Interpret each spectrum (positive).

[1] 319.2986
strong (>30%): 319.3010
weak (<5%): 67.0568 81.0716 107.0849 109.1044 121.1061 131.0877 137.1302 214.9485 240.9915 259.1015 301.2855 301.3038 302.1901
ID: Ion formula probably C22H39O+. A better scan would help confirm this. Retention time: 3.9 min.

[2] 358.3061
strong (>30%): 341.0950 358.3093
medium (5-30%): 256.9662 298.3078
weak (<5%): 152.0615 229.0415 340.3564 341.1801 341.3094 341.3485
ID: Ion formula probably C22H41NNaO+. Another ion of the same compound would help confirm this. Retention time: 3.9 min.

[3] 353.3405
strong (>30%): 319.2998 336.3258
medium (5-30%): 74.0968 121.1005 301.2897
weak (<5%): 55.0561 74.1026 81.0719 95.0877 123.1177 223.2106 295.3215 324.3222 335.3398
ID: Fragments with one fitting formula: 121.1005 C9H13+, 74.0968 C4H12N+. Retention time: 3.9 min.

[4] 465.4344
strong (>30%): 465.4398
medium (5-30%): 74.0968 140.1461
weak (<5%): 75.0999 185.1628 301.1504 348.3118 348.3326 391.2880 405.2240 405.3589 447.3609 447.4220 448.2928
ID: Losses from the precursor: H2O to 447.4220. Fragments with one fitting formula: 74.0968 C4H12N+. Retention time: 4.0 min.

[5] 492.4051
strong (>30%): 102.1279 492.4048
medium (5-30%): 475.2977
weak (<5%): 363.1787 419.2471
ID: Ion formula probably C30H54NO4+. Estimated probability 0.81. Retention time: 4.0 min.

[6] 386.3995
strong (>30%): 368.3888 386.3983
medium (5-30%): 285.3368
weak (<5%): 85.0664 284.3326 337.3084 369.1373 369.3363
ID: Ion C24H52NO2+, likely [M+H]+ of C24H51NO2; structure open. A better scan would help confirm this. Estimated probability 0.75. Retention time: 4.0 min.
Assigned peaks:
m/z 368.3888 C24H50NO+ loss of H2O
m/z 386.3983 precursor

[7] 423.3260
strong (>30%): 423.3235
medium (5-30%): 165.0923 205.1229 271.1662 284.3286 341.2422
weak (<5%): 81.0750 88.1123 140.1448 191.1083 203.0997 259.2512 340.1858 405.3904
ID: Ion formula probably C29H43O2+. Retention time: 4.0 min.

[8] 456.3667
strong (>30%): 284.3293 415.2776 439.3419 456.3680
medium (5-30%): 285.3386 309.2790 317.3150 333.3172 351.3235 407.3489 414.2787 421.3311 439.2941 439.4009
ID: Ion formula C26H50NO5+; adduct and structure open. A better scan would help confirm this. Estimated probability 0.94. Retention time: 4.0 min.
Assigned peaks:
m/z 284.3293 C19H42N+
m/z 309.2790 C20H37O2+
m/z 351.3235 C23H43O2+
m/z 421.3311 C26H45O4+ loss of H2O + NH3
m/z 439.3419 C26H47O5+ loss of NH3
m/z 456.3680 precursor

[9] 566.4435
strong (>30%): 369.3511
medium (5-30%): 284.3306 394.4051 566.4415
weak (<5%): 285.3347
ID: Tentatively cholesteryl galactoside, CC(C)CCCC(C)C1CCC2C3CC=C4CC(OC5OC(CO)C(O)C(O)C5O)CCC4(C)C3CCC12C or a related isomer (C33H56O6, [M+NH4]+). A better scan would help confirm this. Estimated probability 0.54. Retention time: 4.0 min.
Assigned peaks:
m/z 284.3306 C19H42N+
m/z 369.3511 C27H45+
m/z 394.4051 C26H52NO+
m/z 566.4415 precursor
Possible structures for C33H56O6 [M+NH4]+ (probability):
cholesteryl galactoside, CC(C)CCCC(C)C1CCC2C3CC=C4CC(OC5OC(CO)C(O)C(O)C5O)CCC4(C)C3CCC12C (0.54)
none of these (0.46)

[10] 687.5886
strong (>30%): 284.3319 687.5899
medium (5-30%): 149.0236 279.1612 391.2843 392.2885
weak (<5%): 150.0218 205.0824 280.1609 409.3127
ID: Tentative formulas, best first: C39H79N2O7+ (82% of fragment height). Retention time: 4.1 min.

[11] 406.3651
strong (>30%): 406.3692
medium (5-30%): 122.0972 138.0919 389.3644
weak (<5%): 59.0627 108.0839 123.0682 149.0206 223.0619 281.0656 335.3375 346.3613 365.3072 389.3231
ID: Fragments with one fitting formula: 138.0919 C8H12NO+. Retention time: 4.2 min.

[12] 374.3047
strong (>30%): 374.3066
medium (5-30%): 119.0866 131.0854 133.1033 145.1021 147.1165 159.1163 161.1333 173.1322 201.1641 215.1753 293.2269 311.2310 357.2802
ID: Ion formula probably C24H40NO2+. Retention time: 4.2 min.

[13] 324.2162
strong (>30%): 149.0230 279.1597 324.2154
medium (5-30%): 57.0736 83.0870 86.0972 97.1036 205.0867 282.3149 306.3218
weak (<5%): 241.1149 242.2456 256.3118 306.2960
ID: Ion formula probably C18H30NO4+. A better scan would help confirm this. Estimated probability 0.89. Retention time: 4.3 min.
Assigned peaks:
m/z 86.0972 C5H12N+
m/z 149.0230 C8H5O3+
m/z 279.1597 C16H23O4+ loss of C2H7N
m/z 324.2154 precursor

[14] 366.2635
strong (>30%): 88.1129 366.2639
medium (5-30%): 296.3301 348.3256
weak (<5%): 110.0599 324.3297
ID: Fragments with one fitting formula: 88.1129 C5H14N+. Tentative formulas, best first: C21H36NO4+ (46% of fragment height). Retention time: 4.4 min.

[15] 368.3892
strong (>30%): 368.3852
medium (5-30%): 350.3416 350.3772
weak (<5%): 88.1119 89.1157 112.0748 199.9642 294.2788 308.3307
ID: Ion C24H50NO+, likely [M+H]+ of C24H49NO; structure open. Retention time: 4.4 min.

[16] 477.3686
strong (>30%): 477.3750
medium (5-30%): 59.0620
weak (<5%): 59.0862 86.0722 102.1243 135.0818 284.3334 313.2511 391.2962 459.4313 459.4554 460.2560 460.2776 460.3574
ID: Fragments with one fitting formula: 59.0862 C4H11+. Retention time: 4.4 min.

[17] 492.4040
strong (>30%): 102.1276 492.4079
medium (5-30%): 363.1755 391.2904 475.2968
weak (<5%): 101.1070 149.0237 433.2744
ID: Tentative formulas, best first: C30H54NO4+ (44% of fragment height). Top candidate: [M+H]+ of C30H53NO4. If C30H54NO4+: peaks explained: 149.0237 C8H5O3+, 102.1276 C6H16N+. Retention time: 4.4 min.

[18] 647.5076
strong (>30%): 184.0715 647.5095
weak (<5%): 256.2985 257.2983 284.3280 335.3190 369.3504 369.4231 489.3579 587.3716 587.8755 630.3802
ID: Ion formula probably C35H72N2O6P+. A better scan would help confirm this. Retention time: 4.4 min.

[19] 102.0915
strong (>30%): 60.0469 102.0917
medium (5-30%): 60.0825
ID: Ion formula probably C5H12NO+. Retention time: 4.5 min.

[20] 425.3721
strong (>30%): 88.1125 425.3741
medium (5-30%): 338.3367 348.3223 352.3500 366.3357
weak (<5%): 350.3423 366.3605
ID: Fragments with one fitting formula: 88.1125 C5H14N+. Tentative formulas, best first: C25H49N2O3+ (49% of fragment height). Retention time: 4.5 min.

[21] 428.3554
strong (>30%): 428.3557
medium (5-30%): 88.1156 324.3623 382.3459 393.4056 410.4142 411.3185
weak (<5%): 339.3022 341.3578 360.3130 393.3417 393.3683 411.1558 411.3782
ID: Unassigned. Retention time: 4.5 min.

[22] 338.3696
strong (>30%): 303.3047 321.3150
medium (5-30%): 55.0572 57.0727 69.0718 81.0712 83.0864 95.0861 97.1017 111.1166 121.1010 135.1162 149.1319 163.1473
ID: Fragments with one fitting formula: 135.1162 C10H15+, 121.1010 C9H13+, 111.1166 C8H15+, 97.1017 C7H13+, 95.0861 C7H11+. Retention time: 4.5 min.

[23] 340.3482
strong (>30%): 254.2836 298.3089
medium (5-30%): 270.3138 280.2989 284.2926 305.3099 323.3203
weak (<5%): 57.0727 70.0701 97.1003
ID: Losses from the precursor: NH3 to 323.3203, H2O + NH3 to 305.3099. Retention time: 4.5 min.

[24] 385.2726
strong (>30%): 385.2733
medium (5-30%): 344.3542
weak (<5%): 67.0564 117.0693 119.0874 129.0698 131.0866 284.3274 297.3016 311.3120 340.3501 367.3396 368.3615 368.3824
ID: Ion formula probably C25H37O3+. A better scan would help confirm this. Retention time: 4.5 min.

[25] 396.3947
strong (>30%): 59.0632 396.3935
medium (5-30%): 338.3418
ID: Ion formula probably C24H50N3O+. Another ion of the same compound would help confirm this. Retention time: 4.5 min.

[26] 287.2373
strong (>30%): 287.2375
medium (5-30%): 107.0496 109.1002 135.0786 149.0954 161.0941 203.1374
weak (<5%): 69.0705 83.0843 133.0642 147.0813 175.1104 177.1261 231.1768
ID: Ion formula C20H31O+; adduct and structure open. A better scan would help confirm this. Retention time: 4.5 min.

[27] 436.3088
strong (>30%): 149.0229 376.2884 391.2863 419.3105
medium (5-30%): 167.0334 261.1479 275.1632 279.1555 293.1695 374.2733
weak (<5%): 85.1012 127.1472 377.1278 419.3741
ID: Losses from the precursor: CH3NO to 391.2863, C2H4O2 to 376.2884. Tentative formulas, best first: C22H46NO5S+ (58% of fragment height). Retention time: 4.5 min.

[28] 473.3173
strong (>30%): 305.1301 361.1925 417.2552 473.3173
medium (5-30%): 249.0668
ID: Ion formula probably C29H46O3P+. Estimated probability 0.72. Retention time: 4.5 min.
Assigned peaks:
m/z 249.0668 C13H14O3P+
m/z 305.1301 C17H22O3P+
m/z 361.1925 C21H30O3P+
m/z 417.2552 C25H38O3P+ loss of C4H8
m/z 473.3173 precursor
Possible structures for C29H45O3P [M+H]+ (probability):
CC(C)(C)c1ccc(OP(C)(=O)Oc2ccc(C(C)(C)C)cc2C(C)(C)C)c(C(C)(C)C)c1 (0.30)
bis(2,4-ditert-butylphenyl) methyl phosphite, COP(Oc1ccc(C(C)(C)C)cc1C(C)(C)C)Oc1ccc(C(C)(C)C)cc1C(C)(C)C (0.11)
Cc1cc(C(C)(C)C)c(OP(O)Oc2ccc(C(C)(C)C)cc2C(C)(C)C)c(C(C)(C)C)c1 (0.04)
Cc1cc(C(C)(C)C)cc(C(C)(C)C)c1OP(O)Oc1ccc(C(C)(C)C)cc1C(C)(C)C (0.03)
none of these (0.52)

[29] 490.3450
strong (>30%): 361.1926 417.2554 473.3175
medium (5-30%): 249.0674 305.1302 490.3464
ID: Ion formula probably C29H49NO3P+. Likely class: Benzene and substituted derivatives. Estimated probability 0.78. Retention time: 4.6 min.
Assigned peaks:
m/z 249.0674 C13H14O3P+
m/z 305.1302 C17H22O3P+
m/z 361.1926 C21H30O3P+
m/z 417.2554 C25H38O3P+ loss of C4H11N
m/z 473.3175 C29H46O3P+ loss of NH3
m/z 490.3464 precursor
Possible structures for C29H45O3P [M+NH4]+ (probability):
bis(2,4-ditert-butylphenyl) methyl phosphite, COP(Oc1ccc(C(C)(C)C)cc1C(C)(C)C)Oc1ccc(C(C)(C)C)cc1C(C)(C)C (0.30)
CC(C)(C)c1ccc(OP(C)(=O)Oc2ccc(C(C)(C)C)cc2C(C)(C)C)c(C(C)(C)C)c1 (0.11)
none of these (0.59)

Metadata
Sample origin: Mus musculus
Study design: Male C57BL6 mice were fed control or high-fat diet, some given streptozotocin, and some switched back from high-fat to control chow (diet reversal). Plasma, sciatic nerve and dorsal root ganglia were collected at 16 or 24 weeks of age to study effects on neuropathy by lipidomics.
Strain: C57BL/6
Treatment: high-fat diet, diet reversed to control
Material: sciatic nerve
Time: 24 weeks of age
Title: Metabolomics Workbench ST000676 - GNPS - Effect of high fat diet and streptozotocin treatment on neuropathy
